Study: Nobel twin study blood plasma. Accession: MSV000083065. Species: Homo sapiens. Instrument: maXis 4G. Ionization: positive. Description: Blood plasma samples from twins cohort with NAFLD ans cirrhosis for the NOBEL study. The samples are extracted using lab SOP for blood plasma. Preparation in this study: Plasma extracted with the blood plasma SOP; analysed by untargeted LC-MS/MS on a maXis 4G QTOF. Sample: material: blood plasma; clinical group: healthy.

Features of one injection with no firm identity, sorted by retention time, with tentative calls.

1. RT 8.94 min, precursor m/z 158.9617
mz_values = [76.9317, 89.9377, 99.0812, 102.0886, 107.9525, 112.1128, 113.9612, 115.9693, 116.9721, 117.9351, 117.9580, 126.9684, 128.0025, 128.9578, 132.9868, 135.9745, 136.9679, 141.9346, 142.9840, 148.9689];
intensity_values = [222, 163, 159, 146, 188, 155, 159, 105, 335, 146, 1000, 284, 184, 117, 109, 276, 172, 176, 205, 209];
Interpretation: Mass differences fit NH3 to 141.9346. No formula scored well. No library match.

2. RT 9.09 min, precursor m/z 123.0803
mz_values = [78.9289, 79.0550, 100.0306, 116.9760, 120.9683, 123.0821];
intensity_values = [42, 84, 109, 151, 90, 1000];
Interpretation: Ion C8H11O+, likely [M+H]+ of C8H10O; structure open.

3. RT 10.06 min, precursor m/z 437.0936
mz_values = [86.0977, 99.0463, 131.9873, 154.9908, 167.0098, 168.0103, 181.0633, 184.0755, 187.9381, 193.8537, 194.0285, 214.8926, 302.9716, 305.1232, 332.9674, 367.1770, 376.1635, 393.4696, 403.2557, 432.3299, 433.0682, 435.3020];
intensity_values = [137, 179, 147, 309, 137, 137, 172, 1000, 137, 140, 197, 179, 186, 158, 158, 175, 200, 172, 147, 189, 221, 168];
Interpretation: No formula scored well. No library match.

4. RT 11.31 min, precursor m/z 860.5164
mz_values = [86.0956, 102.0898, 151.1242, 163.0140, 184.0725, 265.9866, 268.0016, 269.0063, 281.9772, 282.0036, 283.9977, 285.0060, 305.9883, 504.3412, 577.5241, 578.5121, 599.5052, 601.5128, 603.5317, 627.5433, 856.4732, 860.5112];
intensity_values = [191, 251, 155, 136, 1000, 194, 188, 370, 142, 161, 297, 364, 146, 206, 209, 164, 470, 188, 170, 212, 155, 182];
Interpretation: No formula scored well. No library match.

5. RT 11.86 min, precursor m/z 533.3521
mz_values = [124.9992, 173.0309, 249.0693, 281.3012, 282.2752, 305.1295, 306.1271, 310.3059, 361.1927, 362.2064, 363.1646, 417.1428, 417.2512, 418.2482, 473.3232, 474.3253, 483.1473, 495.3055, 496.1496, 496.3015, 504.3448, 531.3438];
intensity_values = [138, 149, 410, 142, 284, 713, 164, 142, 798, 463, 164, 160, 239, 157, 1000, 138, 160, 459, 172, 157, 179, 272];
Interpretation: No formula scored well. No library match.

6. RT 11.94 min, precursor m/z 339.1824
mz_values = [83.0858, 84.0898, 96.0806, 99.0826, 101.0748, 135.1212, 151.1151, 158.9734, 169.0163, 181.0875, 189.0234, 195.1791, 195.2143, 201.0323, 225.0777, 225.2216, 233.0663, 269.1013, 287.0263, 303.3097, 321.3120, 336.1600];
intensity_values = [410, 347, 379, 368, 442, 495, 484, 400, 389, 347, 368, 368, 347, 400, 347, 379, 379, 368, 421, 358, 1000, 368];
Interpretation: No formula scored well. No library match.

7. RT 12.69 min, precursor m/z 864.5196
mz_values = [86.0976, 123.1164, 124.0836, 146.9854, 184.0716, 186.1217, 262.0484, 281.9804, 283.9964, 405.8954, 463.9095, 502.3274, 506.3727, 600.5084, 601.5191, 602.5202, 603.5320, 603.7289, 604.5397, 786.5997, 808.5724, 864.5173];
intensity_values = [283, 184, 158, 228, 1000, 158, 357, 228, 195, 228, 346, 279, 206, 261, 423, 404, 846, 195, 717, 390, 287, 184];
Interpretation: No formula scored well. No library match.

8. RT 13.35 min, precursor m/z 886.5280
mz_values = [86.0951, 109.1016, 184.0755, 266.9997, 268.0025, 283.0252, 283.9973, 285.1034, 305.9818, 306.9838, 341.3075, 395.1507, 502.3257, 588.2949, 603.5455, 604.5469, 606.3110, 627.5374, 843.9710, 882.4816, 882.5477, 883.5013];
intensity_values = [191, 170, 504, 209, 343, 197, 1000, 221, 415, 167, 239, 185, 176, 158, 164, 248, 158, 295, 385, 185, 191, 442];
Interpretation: No formula scored well. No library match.

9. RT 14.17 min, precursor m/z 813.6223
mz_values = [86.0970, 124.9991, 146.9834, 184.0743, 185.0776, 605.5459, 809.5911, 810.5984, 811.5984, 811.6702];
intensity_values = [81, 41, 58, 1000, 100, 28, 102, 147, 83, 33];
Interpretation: Probably PC 38:3, C46H86NO8P, as [M+H]+. What was isolated is the M+1 isotope of that ion. Confidence 0.81.

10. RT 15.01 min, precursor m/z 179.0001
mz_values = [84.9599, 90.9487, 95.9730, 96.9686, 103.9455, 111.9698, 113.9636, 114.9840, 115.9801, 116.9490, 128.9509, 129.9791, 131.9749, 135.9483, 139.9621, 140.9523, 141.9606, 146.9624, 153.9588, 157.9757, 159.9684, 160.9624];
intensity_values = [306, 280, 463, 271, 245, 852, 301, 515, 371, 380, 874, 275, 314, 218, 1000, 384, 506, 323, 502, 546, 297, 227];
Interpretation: Mass differences fit CH2O2 + H2O to 114.9840. No formula scored well. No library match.
